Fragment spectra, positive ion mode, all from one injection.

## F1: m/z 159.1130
strong (>30%): 60.081 [C3H10N+ (loss of C4H5NO2)] 70.066 [C4H8N+ (loss of C3H7NO2)] 72.081 [C4H10N+ (loss of C3H5NO2)] 84.081 [C5H10N+ (loss of C2H5NO2)] 86.097 [C5H12N+ (loss of C2H3NO2)] 101.060 [C5H9O2+ (loss of C2H6N2)] 113.071 [C5H9N2O+ (loss of C2H6O)] 128.020 129.103 [C6H13N2O+ (loss of CH2O)] 130.087 [C6H12NO2+ (loss of CH3N)] 133.035
medium (5-30%): 100.024 110.009 147.113
Interpretation: Ion C7H15N2O2+, likely [M+H]+ of C7H14N2O2; structure open. RT = 0.3 min

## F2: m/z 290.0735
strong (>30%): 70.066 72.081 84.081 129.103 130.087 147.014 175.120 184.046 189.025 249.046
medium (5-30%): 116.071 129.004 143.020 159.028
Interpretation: Low-mass fragments fit 116.071 C5H10NO2+, 84.081 C5H10N+, 72.081 C4H10N+, 70.066 C4H8N+. Possible markers: 84.081 (lysine or pipecolate immonium), 70.066 (proline immonium). No formula scored well. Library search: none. RT = 0.3 min

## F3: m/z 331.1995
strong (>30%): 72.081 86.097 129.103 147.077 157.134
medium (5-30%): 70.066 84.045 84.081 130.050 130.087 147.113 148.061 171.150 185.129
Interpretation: Low-mass fragments fit 171.150 C9H19N2O+, 157.134 C8H17N2O+, 148.061 C5H10NO4+, 147.113 C6H15N2O2+, 147.077 C5H11N2O3+, 130.087 C6H12NO2+, 130.050 C5H8NO3+, 129.103 C6H13N2O+, 86.097 C5H12N+, 84.081 C5H10N+, 84.045 C4H6NO+, 72.081 C4H10N+, 70.066 C4H8N+. Possible markers: 86.097 (leucine or isoleucine immonium), 84.081 (lysine or pipecolate immonium). No formula scored well. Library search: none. RT = 0.5 min

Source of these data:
Organism or sample type: Mus musculus
Instrument: Q-Exactive
Material: feces
Data set: assorted dataset
MassIVE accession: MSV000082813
